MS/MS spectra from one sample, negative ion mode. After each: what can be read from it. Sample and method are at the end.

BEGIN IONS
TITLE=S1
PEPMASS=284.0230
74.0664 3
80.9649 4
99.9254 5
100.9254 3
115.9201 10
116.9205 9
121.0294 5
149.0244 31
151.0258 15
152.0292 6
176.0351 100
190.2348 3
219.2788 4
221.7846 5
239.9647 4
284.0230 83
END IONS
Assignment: Ranked ion formulas (unconfirmed): C11H10NO6S-, score 0.76. If right, neutral C11H11NO6S, [M-H]-. Assuming C11H10NO6S-: peaks explained: 176.0351 C9H6NO3-, 149.0244 C8H5O3-, 121.0294 C7H5O2-, 80.9649 HO3S-. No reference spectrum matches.

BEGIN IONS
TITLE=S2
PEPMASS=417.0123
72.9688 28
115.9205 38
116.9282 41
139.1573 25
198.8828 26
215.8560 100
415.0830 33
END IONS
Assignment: Reads as inorganic or metal-containing ion. Confidence 0.65.

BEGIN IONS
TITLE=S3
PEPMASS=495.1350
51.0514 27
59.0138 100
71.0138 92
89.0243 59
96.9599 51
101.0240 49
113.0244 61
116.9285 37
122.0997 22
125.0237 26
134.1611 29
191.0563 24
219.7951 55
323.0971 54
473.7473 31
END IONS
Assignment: Ion formula probably C19H27O15-. This ion alone may not settle the call. Confidence 0.68.
Fragment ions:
  59.0138: C2H3O2-
  71.0138: C3H3O2-
  89.0243: C3H5O3-
  101.0240: C4H5O3-
  113.0244: C5H5O3-
  125.0237: C6H5O3-
  191.0563: C7H11O6-
  323.0971: C12H19O10-

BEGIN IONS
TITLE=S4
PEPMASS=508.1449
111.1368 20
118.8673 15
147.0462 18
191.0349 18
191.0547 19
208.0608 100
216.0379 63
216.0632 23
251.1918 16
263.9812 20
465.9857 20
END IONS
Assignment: Ion formula probably C23H26NO12-.

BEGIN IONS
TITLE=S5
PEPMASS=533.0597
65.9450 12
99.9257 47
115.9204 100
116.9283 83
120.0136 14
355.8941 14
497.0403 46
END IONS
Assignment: Reads as inorganic or metal-containing ion. Confidence 0.65.

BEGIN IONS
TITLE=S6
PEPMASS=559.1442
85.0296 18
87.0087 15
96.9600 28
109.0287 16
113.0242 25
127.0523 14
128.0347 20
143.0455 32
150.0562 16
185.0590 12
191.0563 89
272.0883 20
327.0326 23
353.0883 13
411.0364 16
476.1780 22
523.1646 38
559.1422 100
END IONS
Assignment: Small ions: 143.0455 C5H7N2O3-, 128.0347 C5H6NO3-, 113.0242 C5H5O3-, 87.0087 C3H3O3-, 85.0296 C4H5O2-. Often a marker: 113.0242 (hexuronic acid or hexose fragment); isomers are possible. Formula: undetermined. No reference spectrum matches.

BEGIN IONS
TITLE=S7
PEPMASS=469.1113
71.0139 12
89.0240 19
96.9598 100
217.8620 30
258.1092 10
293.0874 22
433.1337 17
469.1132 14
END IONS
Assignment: Composition C18H26ClO12-; not identified further. This ion alone may not settle the call. Much of the strong signal is not assigned to this ion.

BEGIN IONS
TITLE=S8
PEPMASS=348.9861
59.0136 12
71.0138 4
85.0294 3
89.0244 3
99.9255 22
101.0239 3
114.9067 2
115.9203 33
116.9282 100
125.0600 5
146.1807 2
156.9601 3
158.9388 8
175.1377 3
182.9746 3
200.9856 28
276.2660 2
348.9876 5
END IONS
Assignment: Reads as inorganic or metal-containing ion. Confidence 0.65.
